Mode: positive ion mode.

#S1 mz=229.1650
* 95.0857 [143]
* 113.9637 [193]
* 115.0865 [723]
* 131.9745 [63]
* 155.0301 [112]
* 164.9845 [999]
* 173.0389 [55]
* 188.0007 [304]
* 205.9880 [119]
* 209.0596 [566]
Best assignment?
Ion formula C10H21N4O2+; adduct and structure open. A better scan would help confirm this. Much of the strong signal is not assigned to this ion. Retention time: 5.5 min.

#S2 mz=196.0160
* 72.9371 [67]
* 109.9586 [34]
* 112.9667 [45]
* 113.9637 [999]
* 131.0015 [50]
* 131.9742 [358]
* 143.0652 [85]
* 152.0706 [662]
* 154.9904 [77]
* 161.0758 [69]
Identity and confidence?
Reads as iron adduct ion (FeC6H10N3O+). Retention time: 5.6 min.

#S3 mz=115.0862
* 56.0498 [27] = C3H6N+
* 58.0654 [217] = C3H8N+
* 87.0916 [148] = C4H11N2+
* 115.0865 [999] = precursor
Best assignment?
[M+H]+ of C5H10N2O; best candidate, uncertain: 1,3-Dimethyl-2-imidazolidinone, CN1CCN(C)C1=O. Retention time: 5.2 min.
Chance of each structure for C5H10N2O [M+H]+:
  1,3-Dimethyl-2-imidazolidinone, CN1CCN(C)C1=O: 0.68
  1-methylpiperazin-2-one, CN1CCNCC1=O: 0.07
  something else: 0.25

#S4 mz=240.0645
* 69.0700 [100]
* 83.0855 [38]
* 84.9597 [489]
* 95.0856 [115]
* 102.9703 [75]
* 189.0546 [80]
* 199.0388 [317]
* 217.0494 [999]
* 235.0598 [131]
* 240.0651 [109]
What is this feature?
Reads as calcium adduct ion (CaC8H14N3O3+). Retention time: 5.6 min.

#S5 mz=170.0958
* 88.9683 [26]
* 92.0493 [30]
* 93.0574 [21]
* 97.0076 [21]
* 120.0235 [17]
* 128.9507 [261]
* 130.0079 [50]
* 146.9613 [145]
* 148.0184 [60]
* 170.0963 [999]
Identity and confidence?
Tentative composition C12H12N+. Retention time: 5.3 min.

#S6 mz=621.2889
* 126.0917 [145] = C7H12NO+
* 164.0707 [402] = C9H10NO2+
* 170.0815 [106] = C8H12NO3+
* 182.0813 [999] = C9H12NO3+
* 229.1336 [165] = C14H17N2O+
* 271.1436 [522] = C16H19N2O2+
* 273.1234 [256] = C15H17N2O3+
* 289.1544 [636] = C16H21N2O3+
* 301.1537 [457] = C17H21N2O3+
* 315.1329 [132] = C17H19N2O4+
What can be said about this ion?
Likely formula C33H40N4O8 ([M+H]+, ion C33H41N4O8+). Class: Tetrapyrroles and derivatives. Retention time: 5.2 min.

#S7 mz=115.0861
* 56.0498 [28] = C3H6N+
* 58.0654 [215] = C3H8N+
* 87.0916 [142] = C4H11N2+
* 115.0865 [999] = precursor
What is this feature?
[M+H]+ of C5H10N2O; best candidate, uncertain: 1,3-Dimethyl-2-imidazolidinone, CN1CCN(C)C1=O. Retention time: 5.2 min.
Chance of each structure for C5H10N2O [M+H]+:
  1,3-Dimethyl-2-imidazolidinone, CN1CCN(C)C1=O: 0.68
  1-methylpiperazin-2-one, CN1CCNCC1=O: 0.07
  something else: 0.25

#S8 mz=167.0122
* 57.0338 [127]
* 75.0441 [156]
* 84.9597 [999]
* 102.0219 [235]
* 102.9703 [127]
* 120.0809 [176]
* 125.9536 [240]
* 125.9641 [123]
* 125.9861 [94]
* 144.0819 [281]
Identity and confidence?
Reads as calcium adduct ion (CaC5H7N2O2+). Retention time: 5.4 min.

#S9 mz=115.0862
* 56.0498 [28] = C3H6N+
* 58.0654 [204] = C3H8N+
* 87.0916 [143] = C4H11N2+
* 115.0865 [999] = precursor
Identity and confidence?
[M+H]+ of C5H10N2O; best candidate, uncertain: 1,3-Dimethyl-2-imidazolidinone, CN1CCN(C)C1=O. Retention time: 5.4 min.
Chance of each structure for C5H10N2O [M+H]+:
  1,3-Dimethyl-2-imidazolidinone, CN1CCN(C)C1=O: 0.68
  1-methylpiperazin-2-one, CN1CCNCC1=O: 0.07
  something else: 0.25

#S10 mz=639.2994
* 209.1279 [96] = C11H17N2O2+
* 301.1542 [999] = C17H21N2O3+
* 302.1571 [290]
* 328.1395 [100] = C15H22NO7+
* 329.1488 [206] = C18H21N2O4+
* 401.1696 [114] = C21H25N2O6+
* 413.1707 [173] = C22H25N2O6+
* 429.1654 [551] = C22H25N2O7+
* 431.1804 [287] = C22H27N2O7+
* 516.2307 [110]
What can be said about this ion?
Tentative composition C33H43N4O9+. Another ion of the same compound would help confirm this. Retention time: 5.5 min.

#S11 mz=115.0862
* 56.0498 [28] = C3H6N+
* 58.0654 [207] = C3H8N+
* 87.0916 [137] = C4H11N2+
* 115.0865 [999] = precursor
Best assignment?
[M+H]+ of C5H10N2O; best candidate, uncertain: 1,3-Dimethyl-2-imidazolidinone, CN1CCN(C)C1=O. Retention time: 5.6 min.
Chance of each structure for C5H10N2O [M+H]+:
  1,3-Dimethyl-2-imidazolidinone, CN1CCN(C)C1=O: 0.68
  1-methylpiperazin-2-one, CN1CCNCC1=O: 0.07
  something else: 0.25

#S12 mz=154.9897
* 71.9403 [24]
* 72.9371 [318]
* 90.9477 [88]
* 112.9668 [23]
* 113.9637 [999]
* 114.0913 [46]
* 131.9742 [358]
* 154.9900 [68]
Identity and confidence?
Reads as inorganic or metal-containing ion. Retention time: 5.6 min.

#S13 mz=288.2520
* 57.0702 [20]
* 71.0855 [16]
* 73.0284 [12]
* 102.0549 [221] = C4H8NO2+
* 103.0628 [13]
* 116.0705 [558] = C5H10NO2+
* 120.0654 [15]
* 210.2214 [12]
* 270.2424 [42] = C16H32NO2+
* 288.2528 [999] = precursor
Which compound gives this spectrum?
[M+H]+ of C16H33NO3; probably 2-(dodecylamino)-3-hydroxybutanoic acid, CCCCCCCCCCCCNC(C(=O)O)C(C)O or a near isomer. Retention time: 5.4 min.
Chance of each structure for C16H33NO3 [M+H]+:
  2-(dodecylamino)-3-hydroxybutanoic acid, CCCCCCCCCCCCNC(C(=O)O)C(C)O: 0.35
  3-[2-hydroxydodecyl(methyl)amino]propanoic acid, CCCCCCCCCCC(O)CN(C)CCC(=O)O: 0.06
  something else: 0.59

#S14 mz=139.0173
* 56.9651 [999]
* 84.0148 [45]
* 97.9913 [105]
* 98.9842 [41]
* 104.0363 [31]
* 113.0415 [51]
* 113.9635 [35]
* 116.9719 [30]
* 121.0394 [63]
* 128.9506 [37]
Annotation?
Reads as calcium adduct ion (CaC4H7N2O+). Retention time: 5.2 min.

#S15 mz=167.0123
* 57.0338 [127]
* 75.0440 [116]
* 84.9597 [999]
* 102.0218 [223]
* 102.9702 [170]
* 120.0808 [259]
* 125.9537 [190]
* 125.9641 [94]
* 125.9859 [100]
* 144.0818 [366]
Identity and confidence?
Reads as calcium adduct ion (CaC5H7N2O2+). Retention time: 5.3 min.

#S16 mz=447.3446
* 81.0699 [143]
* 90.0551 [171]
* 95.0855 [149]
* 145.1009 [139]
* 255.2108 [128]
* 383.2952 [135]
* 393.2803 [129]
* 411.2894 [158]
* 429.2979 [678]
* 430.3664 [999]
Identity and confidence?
Tentative composition C28H47O4+. Retention time: 5.4 min.

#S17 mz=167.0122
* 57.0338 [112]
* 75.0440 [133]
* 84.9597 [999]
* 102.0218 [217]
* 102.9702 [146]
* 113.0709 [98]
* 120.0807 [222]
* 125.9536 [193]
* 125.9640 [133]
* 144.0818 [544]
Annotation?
Reads as calcium adduct ion (CaC5H7N2O2+). Retention time: 5.5 min.

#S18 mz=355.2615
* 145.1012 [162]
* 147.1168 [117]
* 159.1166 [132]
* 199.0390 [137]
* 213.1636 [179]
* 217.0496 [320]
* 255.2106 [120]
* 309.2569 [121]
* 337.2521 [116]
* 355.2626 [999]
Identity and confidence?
Losses from the precursor: H2O to 337.2521, CH2O2 to 309.2569. Low-mass fragments fit 159.1166 C12H15+, 147.1168 C11H15+, 145.1012 C11H13+. Formula: undetermined. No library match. Retention time: 5.6 min.

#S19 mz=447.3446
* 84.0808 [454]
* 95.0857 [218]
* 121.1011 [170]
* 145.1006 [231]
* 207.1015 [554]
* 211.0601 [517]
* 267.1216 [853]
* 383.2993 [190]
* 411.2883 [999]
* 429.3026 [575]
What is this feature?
Low-mass fragments fit 145.1006 C11H13+, 121.1011 C9H13+, 95.0857 C7H11+, 84.0808 C5H10N+. Formula: undetermined. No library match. Retention time: 5.1 min.

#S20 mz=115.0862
* 56.0498 [28] = C3H6N+
* 58.0654 [208] = C3H8N+
* 87.0917 [147] = C4H11N2+
* 115.0865 [999] = precursor
Identity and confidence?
[M+H]+ of C5H10N2O; best candidate, uncertain: 1,3-Dimethyl-2-imidazolidinone, CN1CCN(C)C1=O. Retention time: 5.5 min.
Chance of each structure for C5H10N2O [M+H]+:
  1,3-Dimethyl-2-imidazolidinone, CN1CCN(C)C1=O: 0.68
  1-methylpiperazin-2-one, CN1CCNCC1=O: 0.07
  something else: 0.25

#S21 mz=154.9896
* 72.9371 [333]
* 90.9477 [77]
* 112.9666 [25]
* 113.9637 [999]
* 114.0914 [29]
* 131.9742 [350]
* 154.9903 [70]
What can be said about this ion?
Reads as inorganic or metal-containing ion. Retention time: 5.2 min.

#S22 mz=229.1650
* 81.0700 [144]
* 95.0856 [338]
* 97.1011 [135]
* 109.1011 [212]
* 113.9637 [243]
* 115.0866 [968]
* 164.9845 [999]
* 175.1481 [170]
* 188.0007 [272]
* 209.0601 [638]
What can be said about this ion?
Ion formula C10H21N4O2+; adduct and structure open. A better scan would help confirm this. Retention time: 5.3 min.

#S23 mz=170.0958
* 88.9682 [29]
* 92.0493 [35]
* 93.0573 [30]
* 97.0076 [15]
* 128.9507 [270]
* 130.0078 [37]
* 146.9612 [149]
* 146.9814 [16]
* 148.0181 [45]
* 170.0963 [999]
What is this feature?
Tentative composition C12H12N+. Retention time: 5.6 min.

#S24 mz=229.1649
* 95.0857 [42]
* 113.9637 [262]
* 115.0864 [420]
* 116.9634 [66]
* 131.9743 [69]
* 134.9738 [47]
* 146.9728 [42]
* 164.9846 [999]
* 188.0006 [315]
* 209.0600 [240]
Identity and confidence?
Ion formula C10H21N4O2+; adduct and structure open. A better scan would help confirm this. Much of the strong signal is not assigned to this ion. Retention time: 5.2 min.

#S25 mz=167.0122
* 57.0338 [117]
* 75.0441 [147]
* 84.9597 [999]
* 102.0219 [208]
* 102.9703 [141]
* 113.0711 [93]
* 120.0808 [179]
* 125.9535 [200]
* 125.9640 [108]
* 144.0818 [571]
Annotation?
Reads as calcium adduct ion (CaC5H7N2O2+). Retention time: 5.6 min.

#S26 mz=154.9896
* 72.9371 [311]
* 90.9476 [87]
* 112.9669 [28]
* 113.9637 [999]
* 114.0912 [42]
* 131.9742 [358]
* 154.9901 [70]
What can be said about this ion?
Reads as inorganic or metal-containing ion. Retention time: 5.4 min.

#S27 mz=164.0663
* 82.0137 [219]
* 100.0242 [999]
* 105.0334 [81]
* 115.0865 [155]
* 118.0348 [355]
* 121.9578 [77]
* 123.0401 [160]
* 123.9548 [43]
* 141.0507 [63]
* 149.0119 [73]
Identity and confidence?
Reads as magnesium adduct ion (MgC6H10N3O+). Retention time: 5.4 min.

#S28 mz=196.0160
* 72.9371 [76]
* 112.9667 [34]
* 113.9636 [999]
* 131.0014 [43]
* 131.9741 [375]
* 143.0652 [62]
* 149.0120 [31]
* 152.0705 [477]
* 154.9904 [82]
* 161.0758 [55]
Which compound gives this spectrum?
Reads as iron adduct ion (FeC6H10N3O+). Retention time: 5.1 min.

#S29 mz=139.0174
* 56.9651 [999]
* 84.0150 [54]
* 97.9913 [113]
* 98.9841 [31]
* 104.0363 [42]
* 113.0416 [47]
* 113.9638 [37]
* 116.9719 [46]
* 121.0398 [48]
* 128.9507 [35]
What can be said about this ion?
Reads as calcium adduct ion (CaC4H7N2O+). Retention time: 5.5 min.

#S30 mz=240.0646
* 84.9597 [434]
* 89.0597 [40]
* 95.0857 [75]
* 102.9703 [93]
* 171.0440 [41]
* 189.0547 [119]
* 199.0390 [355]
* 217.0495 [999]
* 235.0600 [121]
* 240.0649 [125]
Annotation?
Reads as calcium adduct ion (CaC8H14N3O3+). Retention time: 5.5 min.

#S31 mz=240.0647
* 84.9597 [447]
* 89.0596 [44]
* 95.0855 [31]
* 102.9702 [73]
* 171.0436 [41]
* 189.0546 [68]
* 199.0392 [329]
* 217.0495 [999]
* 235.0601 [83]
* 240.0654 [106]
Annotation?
Reads as calcium adduct ion (CaC8H14N3O3+). Retention time: 5.3 min.

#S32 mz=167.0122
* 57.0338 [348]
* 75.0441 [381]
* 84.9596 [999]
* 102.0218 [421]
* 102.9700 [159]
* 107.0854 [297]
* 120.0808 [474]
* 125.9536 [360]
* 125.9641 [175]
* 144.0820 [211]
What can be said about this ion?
Reads as inorganic or metal-containing ion. A better scan would help confirm this. Retention time: 5.2 min.

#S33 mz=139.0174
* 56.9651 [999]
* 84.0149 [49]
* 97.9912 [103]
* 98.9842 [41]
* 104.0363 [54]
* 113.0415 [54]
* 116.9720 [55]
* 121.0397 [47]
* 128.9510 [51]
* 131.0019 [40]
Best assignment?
Reads as calcium adduct ion (CaC4H7N2O+). Retention time: 5.4 min.

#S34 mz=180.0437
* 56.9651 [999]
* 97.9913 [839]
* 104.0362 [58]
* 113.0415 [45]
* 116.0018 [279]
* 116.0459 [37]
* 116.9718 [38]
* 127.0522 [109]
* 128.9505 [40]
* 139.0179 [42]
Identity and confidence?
Reads as calcium adduct ion (CaC6H10N3O+). Retention time: 5.5 min.

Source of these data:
Source: Panthera leo
Instrument: Q Exactive
Study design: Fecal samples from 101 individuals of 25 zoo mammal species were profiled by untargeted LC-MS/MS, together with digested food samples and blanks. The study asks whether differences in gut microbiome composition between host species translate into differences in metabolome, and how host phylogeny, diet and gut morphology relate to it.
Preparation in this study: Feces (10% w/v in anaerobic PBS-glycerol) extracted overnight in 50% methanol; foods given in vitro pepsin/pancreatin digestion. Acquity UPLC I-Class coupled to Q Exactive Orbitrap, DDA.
Material: feces
Extract: 50% methanol
Method: LC-MS/MS, Q Exactive, DDA
Dataset: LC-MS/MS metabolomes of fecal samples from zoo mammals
Tags: Feces
